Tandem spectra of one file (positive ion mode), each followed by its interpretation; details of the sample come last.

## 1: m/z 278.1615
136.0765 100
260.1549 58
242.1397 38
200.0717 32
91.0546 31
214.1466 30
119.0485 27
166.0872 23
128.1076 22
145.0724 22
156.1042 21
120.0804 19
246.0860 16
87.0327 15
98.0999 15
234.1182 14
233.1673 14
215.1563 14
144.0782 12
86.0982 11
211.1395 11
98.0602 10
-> Best ion formula, uncertain: C12H24NO6+. A better scan would help confirm this. RT = 2.4 min.
Peak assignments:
242.1397 C12H20NO4+
166.0872 C9H12NO2+
136.0765 C8H10NO+
128.1076 C7H14NO+
120.0804 C8H10N+
119.0485 C8H7O+
98.0602 C5H8NO+
91.0546 C7H7+

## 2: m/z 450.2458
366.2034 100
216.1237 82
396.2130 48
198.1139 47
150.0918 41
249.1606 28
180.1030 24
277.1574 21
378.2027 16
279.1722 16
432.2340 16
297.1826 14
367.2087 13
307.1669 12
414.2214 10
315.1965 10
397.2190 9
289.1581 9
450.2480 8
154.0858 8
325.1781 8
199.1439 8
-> Precursor loses H2O to 432.2340, 3 H2O to 396.2130. Candidate ion formulas, none certain: C21H41NO5PS+ 0.10. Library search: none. RT = 2.5 min

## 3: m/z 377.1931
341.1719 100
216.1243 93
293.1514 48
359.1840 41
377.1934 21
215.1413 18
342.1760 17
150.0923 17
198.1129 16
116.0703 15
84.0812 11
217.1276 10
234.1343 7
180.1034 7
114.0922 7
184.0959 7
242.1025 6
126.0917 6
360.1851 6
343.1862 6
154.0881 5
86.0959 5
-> C16H29N2O8+; most likely C16H28N2O8 as [M+H]+. No structure assigned. RT = 2.5 min.
Chance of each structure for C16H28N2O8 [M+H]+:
9% CC(C)C(NCC(=O)C(O)C(O)C(O)CO)C(=O)N1CCCC1C(=O)O (in silico)
5% CC(C)C(NCC1(O)OC(CO)C(O)C1O)C(=O)N1CCCC1C(=O)O (in silico)
86% other
Peak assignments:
377.1934 precursor
359.1840 C16H27N2O7+
341.1719 C16H25N2O6+
293.1514 C15H21N2O4+
242.1025 C11H16NO5+
234.1343 C10H20NO5+
216.1243 C10H18NO4+
198.1129 C10H16NO3+
180.1034 C10H14NO2+
150.0923 C9H12NO+
126.0917 C7H12NO+
116.0703 C5H10NO2+
114.0922 C6H12NO+
86.0959 C5H12N+
84.0812 C5H10N+

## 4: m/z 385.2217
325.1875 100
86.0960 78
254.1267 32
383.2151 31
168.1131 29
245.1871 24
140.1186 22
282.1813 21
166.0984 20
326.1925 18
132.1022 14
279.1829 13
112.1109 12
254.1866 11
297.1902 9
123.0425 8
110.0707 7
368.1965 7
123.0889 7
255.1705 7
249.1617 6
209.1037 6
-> Fragments with one fitting formula: 168.1131 C8H14N3O+, 86.0960 C5H12N+. Candidate ion formulas, none certain: C16H29N6O5+ 0.24. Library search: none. RT = 2.8 min

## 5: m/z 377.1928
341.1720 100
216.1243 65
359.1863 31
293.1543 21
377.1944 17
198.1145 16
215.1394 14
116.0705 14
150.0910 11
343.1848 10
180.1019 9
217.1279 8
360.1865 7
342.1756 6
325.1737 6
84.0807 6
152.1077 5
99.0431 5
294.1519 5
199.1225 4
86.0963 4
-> C16H29N2O8+; most likely C16H28N2O8 as [M+H]+. No structure assigned. RT = 2.4 min.
Chance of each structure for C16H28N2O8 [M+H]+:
9% CC(C)C(NCC(=O)C(O)C(O)C(O)CO)C(=O)N1CCCC1C(=O)O (in silico)
5% CC(C)C(NCC1(O)OC(CO)C(O)C1O)C(=O)N1CCCC1C(=O)O (in silico)
86% other
Peak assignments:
341.1720 C16H25N2O6+
216.1243 C10H18NO4+
215.1394 C10H19N2O3+
199.1225 C13H15N2+
198.1145 C10H16NO3+
180.1019 C10H14NO2+
152.1077 C9H14NO+
150.0910 C9H12NO+
116.0705 C5H10NO2+
86.0963 C5H12N+
84.0807 C5H10N+

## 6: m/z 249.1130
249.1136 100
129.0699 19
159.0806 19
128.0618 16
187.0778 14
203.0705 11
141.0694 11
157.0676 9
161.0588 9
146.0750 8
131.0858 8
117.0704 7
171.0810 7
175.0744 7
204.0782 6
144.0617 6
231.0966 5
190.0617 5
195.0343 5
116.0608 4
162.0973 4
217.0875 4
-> Precursor loses CH4O to 217.0875, C2H6O to 203.0705, C5H8O4 to 117.0704. Fragments with one fitting formula: 131.0858 C10H11+, 129.0699 C10H9+, 117.0704 C9H9+. No formula scored well. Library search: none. RT = 2.9 min

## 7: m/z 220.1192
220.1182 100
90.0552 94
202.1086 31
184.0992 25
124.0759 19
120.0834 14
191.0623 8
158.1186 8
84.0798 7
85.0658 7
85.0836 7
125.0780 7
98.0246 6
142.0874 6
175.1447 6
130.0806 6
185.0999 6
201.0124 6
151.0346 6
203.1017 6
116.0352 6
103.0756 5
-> [M+H]+ of C9H17NO5, probably pantothenic acid, CC(C)(CO)C(O)C(=O)NCCC(=O)O. Likely class: Organooxygen compounds. A better scan would help confirm this. RT = 2.5 min.
Chance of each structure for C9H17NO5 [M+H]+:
86% pantothenic acid, CC(C)(CO)C(O)C(=O)NCCC(=O)O
14% other
Peak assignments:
220.1182 precursor
202.1086 C9H16NO4+
158.1186 C8H16NO2+
142.0874 C7H12NO2+
124.0759 C7H10NO+
116.0352 C4H6NO3+ (*C(=O)NCCC(=O)O)
103.0756 C5H11O2+ (*C(O)C(C)(C)CO)
98.0246 C4H4NO2+
90.0552 C3H8NO2+
85.0658 C5H9O+

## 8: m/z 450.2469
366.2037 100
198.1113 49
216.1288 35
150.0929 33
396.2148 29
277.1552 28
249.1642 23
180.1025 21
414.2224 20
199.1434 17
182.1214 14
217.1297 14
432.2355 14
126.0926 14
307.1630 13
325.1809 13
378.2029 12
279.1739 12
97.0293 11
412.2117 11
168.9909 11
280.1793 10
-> Precursor loses H2O to 432.2355, 3 H2O to 396.2148. Fragments with one fitting formula: 150.0929 C9H12NO+, 126.0926 C7H12NO+, 97.0293 C5H5O2+. No formula scored well. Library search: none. RT = 2.4 min

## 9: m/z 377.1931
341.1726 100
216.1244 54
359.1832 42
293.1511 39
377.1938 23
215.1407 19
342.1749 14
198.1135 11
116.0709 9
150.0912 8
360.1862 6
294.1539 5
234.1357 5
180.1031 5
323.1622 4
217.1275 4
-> C16H29N2O8+; most likely C16H28N2O8 as [M+H]+. No structure assigned. Likely class: Carboxylic acids and derivatives. RT = 2.5 min.
Chance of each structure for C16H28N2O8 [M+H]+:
9% CC(C)C(NCC(=O)C(O)C(O)C(O)CO)C(=O)N1CCCC1C(=O)O (in silico)
5% CC(C)C(NCC1(O)OC(CO)C(O)C1O)C(=O)N1CCCC1C(=O)O (in silico)
86% other
Peak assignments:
377.1938 precursor
359.1832 C16H27N2O7+
341.1726 C16H25N2O6+
323.1622 C16H23N2O5+
293.1511 C15H21N2O4+
234.1357 C10H20NO5+
216.1244 C10H18NO4+
215.1407 C10H19N2O3+
198.1135 C10H16NO3+
180.1031 C10H14NO2+
150.0912 C9H12NO+
116.0709 C5H10NO2+

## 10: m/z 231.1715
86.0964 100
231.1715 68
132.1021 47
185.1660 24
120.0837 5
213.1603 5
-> C11H23N2O3+; most likely C11H22N2O3 as [M+H]+. No structure assigned. Likely class: Carboxylic acids and derivatives. RT = 2.5 min.
Chance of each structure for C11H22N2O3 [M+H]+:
25% Valylleucine, CC(C)CC(NC(=O)C(N)C(C)C)C(=O)O
11% ValylIsoleucine, CCC(C)C(NC(=O)C(N)C(C)C)C(=O)O
4% Leucylvaline, CC(C)CC(N)C(=O)NC(C(=O)O)C(C)C
60% other
Peak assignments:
231.1715 precursor
213.1603 C11H21N2O2+
185.1660 C10H21N2O+
132.1021 C6H14NO2+
86.0964 C5H12N+

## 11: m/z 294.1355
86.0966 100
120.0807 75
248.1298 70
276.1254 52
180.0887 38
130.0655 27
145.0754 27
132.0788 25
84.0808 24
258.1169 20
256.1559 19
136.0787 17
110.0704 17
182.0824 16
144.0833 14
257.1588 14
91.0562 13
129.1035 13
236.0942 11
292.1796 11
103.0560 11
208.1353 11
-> C15H20NO5+; most likely C15H19NO5 as [M+H]+. No structure assigned. RT = 2.6 min.
Peak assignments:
276.1254 C15H18NO4+
248.1298 C14H18NO3+
208.1353 C12H18NO2+
182.0824 C9H12NO3+
130.0655 C9H8N+
120.0807 C8H10N+
86.0966 C5H12N+
84.0808 C5H10N+

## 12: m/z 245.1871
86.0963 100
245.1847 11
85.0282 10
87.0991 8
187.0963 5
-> [M+H]+ of C12H24N2O3; a weak lead is Leucylleucine, CC(C)CC(N)C(=O)NC(CC(C)C)C(=O)O or something close to it. Likely class: Carboxylic acids and derivatives. RT = 2.7 min.
Chance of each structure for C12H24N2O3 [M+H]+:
56% Leucylleucine, CC(C)CC(N)C(=O)NC(CC(C)C)C(=O)O
5% H-Leu-Ile-OH, CCC(C)C(NC(=O)C(N)CC(C)C)C(=O)O
4% H-Ile-Leu-OH, CCC(C)C(N)C(=O)NC(CC(C)C)C(=O)O
3% Isoleucylisoleucine, CCC(C)C(N)C(=O)NC(C(=O)O)C(C)CC
32% other
Peak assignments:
245.1847 precursor
86.0963 C5H12N+
85.0282 C4H5O2+

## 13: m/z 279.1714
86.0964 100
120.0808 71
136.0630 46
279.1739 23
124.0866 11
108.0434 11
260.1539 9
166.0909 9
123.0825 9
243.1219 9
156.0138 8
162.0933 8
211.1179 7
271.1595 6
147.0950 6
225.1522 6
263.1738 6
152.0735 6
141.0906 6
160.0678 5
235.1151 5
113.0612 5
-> C15H23N2O3+; most likely C15H22N2O3 as [M+H]+. No structure assigned. Likely class: Carboxylic acids and derivatives. RT = 2.8 min.
Peak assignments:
279.1739 precursor
141.0906 C8H13O2+
136.0630 C7H8N2O+•
120.0808 C8H10N+
86.0964 C5H12N+

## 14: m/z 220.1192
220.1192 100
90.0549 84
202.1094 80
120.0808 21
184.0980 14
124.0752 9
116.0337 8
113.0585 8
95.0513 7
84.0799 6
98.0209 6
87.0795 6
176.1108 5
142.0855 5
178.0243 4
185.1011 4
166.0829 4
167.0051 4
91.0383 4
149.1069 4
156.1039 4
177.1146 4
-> [M+H]+ of C9H17NO5, probably pantothenic acid, CC(C)(CO)C(O)C(=O)NCCC(=O)O. Likely class: Organooxygen compounds. RT = 2.4 min.
Chance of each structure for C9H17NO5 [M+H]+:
87% pantothenic acid, CC(C)(CO)C(O)C(=O)NCCC(=O)O
13% other
Peak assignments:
220.1192 precursor
202.1094 C9H16NO4+
184.0980 C9H14NO3+
124.0752 C7H10NO+
120.0808 C8H10N+
116.0337 C4H6NO3+ (*C(=O)NCCC(=O)O)
91.0383 C3H7O3+
90.0549 C3H8NO2+

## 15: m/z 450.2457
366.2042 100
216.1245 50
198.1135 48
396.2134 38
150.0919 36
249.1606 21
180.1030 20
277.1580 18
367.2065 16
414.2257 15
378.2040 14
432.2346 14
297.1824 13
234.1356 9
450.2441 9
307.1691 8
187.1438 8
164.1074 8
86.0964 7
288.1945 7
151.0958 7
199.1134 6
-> Precursor loses H2O to 432.2346, 2 H2O to 414.2257, 3 H2O to 396.2134. Fragments with one fitting formula: 86.0964 C5H12N+. No formula scored well. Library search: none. RT = 2.5 min

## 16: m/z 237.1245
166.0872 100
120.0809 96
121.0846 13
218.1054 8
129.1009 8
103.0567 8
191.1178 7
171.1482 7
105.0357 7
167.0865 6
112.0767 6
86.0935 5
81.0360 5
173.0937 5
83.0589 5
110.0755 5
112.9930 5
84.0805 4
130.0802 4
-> C12H17N2O3+; most likely C12H16N2O3 as [M+H]+. No structure assigned. Likely class: Carboxylic acids and derivatives. A better scan would help confirm this. RT = 2.5 min.
Chance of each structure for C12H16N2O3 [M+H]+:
23% Ala-phe, CC(N)C(=O)NC(Cc1ccccc1)C(=O)O
5% beta-Ala-Phe, NCCC(=O)NC(Cc1ccccc1)C(=O)O
72% other
Peak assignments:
191.1178 C11H15N2O+
173.0937 C7H13N2O3+
166.0872 C9H12NO2+
120.0809 C8H10N+
112.0767 C6H10NO+
84.0805 C5H10N+

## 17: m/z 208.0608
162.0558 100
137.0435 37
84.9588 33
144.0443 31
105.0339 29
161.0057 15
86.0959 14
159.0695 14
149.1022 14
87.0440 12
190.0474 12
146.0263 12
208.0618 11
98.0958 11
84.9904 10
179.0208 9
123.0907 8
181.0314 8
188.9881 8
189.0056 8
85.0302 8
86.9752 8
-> C10H10NO4+; most likely C10H9NO4 as [M+H]+. No structure assigned. RT = 2.4 min.
Peak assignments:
208.0618 precursor
162.0558 C9H8NO2+
144.0443 C9H6NO+
105.0339 C7H5O+
87.0440 C4H7O2+

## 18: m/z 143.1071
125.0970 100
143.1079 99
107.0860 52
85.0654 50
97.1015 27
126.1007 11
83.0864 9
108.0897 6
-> C8H15O2+; most likely C8H14O2 as [M+H]+. No structure assigned. RT = 2.6 min.
Peak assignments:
143.1079 precursor
125.0970 C8H13O+
107.0860 C8H11+
97.1015 C7H13+
85.0654 C5H9O+
83.0864 C6H11+

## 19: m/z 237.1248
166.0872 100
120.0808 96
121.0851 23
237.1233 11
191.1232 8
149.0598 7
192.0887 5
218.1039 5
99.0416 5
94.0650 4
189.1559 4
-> C12H17N2O3+; most likely C12H16N2O3 as [M+H]+. No structure assigned. Likely class: Carboxylic acids and derivatives. A better scan would help confirm this. RT = 2.5 min.
Chance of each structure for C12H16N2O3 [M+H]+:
23% Ala-phe, CC(N)C(=O)NC(Cc1ccccc1)C(=O)O
5% beta-Ala-Phe, NCCC(=O)NC(Cc1ccccc1)C(=O)O
72% other
Peak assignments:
237.1233 precursor
166.0872 C9H12NO2+
149.0598 C9H9O2+
120.0808 C8H10N+
94.0650 C6H8N+

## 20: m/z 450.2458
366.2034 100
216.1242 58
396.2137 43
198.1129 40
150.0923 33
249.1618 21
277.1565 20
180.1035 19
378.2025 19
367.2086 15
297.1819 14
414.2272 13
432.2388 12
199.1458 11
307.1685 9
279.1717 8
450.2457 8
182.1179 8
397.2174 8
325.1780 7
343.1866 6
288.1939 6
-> Precursor loses 3 H2O to 396.2137. Fragments with one fitting formula: 150.0923 C9H12NO+. No formula scored well. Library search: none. RT = 2.5 min

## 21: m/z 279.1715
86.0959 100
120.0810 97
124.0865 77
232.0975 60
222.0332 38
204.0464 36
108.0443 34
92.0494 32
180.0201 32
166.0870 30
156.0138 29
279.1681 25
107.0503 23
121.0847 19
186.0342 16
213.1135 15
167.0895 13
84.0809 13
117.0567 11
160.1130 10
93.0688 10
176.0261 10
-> [M+H]+ of C15H22N2O3; a weak lead is H-Ile-Phe, CCC(C)C(N)C(=O)NC(Cc1ccccc1)C(=O)O or something close to it. Likely class: Carboxylic acids and derivatives. RT = 2.8 min.
Chance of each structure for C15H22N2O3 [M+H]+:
25% H-Ile-Phe, CCC(C)C(N)C(=O)NC(Cc1ccccc1)C(=O)O
7% H-Leu-Phe-OH, CC(C)CC(N)C(=O)NC(Cc1ccccc1)C(=O)O
68% other
Peak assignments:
279.1681 precursor
166.0870 C9H12NO2+
160.1130 C11H14N+
120.0810 C8H10N+
117.0567 C8H7N+•
108.0443 C6H6NO+
107.0503 C7H7O+
92.0494 C6H6N+
86.0959 C5H12N+
84.0809 C5H10N+

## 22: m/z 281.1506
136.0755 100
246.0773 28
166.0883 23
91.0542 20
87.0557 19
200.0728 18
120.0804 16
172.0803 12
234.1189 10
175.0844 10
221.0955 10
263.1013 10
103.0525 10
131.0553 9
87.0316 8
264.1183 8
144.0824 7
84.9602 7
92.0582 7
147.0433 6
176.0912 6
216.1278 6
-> Best ion formula, uncertain: C14H21N2O4+. Likely class: Carboxylic acids and derivatives. RT = 2.4 min.
Chance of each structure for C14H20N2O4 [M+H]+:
5% CCCC(NC(=O)C(N)Cc1ccc(O)cc1)C(=O)O (in silico)
5% Tyrosyl-Valine, CC(C)C(NC(=O)C(N)Cc1ccc(O)cc1)C(=O)O
4% CCCC(N)C(=O)NC(Cc1ccc(O)cc1)C(=O)O
86% other
Peak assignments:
176.0912 C7H14NO4+
136.0755 C8H10NO+
120.0804 C8H10N+
91.0542 C7H7+
87.0557 C3H7N2O+

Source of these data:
Organism: Homo sapiens
Instrument: maXis
Preparation in this study: Stool extracted with ethanol/methanol, injected in 50% MeOH, C18 reversed-phase UHPLC, Bruker maXis Impact, positive-mode LC-MS/MS.
Study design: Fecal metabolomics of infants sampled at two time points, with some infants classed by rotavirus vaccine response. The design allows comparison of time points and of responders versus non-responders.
Clinical group: rotavirus vaccine responder
Extract: ethanol extraction
Material: stool
Recent antibiotic use: Never
Project: CMI - UVA Fecal Metabolomics 10.11.2018
